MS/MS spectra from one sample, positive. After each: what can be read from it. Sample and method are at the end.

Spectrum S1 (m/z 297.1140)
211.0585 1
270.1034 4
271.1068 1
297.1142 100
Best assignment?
Tentative composition C19H13N4+. Retention time: 533 s.
Fragment ions: m/z 297.1142 C19H13N4+ precursor | m/z 270.1034 C18H12N3+ loss of HCN

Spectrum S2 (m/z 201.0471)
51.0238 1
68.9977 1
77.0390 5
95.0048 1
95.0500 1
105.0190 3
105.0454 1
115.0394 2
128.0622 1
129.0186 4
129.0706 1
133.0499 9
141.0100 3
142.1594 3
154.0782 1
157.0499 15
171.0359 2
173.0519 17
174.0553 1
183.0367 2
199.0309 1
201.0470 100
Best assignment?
Tentative composition C12H10OP+. A better scan would help confirm this. Retention time: 539 s.

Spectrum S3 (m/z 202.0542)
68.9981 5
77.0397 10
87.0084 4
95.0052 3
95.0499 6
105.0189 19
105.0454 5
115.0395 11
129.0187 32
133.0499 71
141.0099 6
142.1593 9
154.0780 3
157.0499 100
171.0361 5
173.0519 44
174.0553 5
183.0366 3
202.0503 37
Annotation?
Small ions: 115.0395 C5H7O3+, 95.0499 C6H7O+. Retention time: 539 s.

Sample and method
Organism: Homo sapiens
Instrument: Q Exactive
Material: cultured cells
Title: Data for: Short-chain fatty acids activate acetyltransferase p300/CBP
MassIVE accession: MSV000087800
